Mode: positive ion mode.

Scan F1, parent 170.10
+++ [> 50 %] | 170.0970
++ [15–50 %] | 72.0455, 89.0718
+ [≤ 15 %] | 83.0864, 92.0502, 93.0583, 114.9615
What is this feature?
Small ions: 83.0864 C6H11+. Observed at 39.8 min.

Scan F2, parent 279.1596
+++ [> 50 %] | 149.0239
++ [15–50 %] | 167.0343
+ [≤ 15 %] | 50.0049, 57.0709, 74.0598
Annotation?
Unknown. Observed at 39.8 min.

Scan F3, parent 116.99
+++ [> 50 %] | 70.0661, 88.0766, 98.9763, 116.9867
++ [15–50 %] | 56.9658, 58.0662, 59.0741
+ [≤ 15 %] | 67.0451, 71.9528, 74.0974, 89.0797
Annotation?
No annotation. Observed at 39.8 min.

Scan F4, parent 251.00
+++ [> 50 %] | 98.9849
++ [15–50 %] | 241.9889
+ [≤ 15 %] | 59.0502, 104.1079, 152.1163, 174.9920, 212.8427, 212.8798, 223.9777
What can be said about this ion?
Reads as inorganic or metal-containing ion. Observed at 39.9 min.

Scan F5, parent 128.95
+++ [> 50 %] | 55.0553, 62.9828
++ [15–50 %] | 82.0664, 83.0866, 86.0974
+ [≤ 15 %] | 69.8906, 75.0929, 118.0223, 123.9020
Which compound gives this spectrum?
Not annotated. Observed at 39.9 min.

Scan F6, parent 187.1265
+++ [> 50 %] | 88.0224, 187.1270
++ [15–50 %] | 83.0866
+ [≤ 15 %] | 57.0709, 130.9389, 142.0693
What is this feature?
Small ions: 83.0866 C6H11+. Observed at 39.9 min.

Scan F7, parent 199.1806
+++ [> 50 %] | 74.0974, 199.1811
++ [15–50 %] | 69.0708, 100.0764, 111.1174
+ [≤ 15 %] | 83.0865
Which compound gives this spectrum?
Small ions: 111.1174 C8H15+, 100.0764 C5H10NO+, 83.0865 C6H11+, 74.0974 C4H12N+, 69.0708 C5H9+. Observed at 39.9 min.

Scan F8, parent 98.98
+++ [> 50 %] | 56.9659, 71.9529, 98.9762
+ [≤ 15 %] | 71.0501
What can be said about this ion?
Reads as inorganic or metal-containing ion. Observed at 39.9 min.

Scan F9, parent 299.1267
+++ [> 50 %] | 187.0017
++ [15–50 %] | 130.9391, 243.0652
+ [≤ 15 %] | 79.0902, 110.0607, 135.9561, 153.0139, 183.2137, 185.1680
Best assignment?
Unassigned. Observed at 39.9 min.

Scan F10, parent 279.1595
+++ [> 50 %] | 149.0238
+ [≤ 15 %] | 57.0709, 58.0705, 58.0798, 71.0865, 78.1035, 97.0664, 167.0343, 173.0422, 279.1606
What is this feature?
Unassigned. Observed at 40.0 min.

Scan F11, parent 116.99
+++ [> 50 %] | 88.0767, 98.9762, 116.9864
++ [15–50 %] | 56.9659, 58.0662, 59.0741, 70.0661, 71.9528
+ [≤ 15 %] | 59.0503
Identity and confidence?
Unknown. Observed at 40.0 min.

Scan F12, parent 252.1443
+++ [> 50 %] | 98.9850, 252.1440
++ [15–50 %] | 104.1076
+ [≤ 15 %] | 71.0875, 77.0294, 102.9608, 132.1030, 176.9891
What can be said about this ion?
Small ions: 132.1030 C6H14NO2+, 104.1076 C5H14NO+. Observed at 40.0 min.

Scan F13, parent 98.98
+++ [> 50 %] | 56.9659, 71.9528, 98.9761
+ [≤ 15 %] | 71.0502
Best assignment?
Reads as inorganic or metal-containing ion. Observed at 40.1 min.

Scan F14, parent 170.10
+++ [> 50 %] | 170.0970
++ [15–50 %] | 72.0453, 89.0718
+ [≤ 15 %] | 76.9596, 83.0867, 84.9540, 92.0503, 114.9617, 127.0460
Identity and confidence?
No annotation. Observed at 40.1 min.

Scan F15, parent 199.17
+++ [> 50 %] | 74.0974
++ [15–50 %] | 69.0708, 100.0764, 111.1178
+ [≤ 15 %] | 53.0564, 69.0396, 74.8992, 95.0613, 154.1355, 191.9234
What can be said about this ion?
Small ions: 111.1178 C8H15+, 69.0708 C5H9+. Observed at 40.3 min.

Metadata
Source: Sphingomonas_sp
Acquired on: Q Exactive
Preparation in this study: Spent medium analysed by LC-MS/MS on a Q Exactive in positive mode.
Strain: URHD0057
Material: spent medium
Method: Q Exactive, positive mode, LC-MS/MS
Treatment: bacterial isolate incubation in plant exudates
Project: Avena isolates exudates uptake
Repository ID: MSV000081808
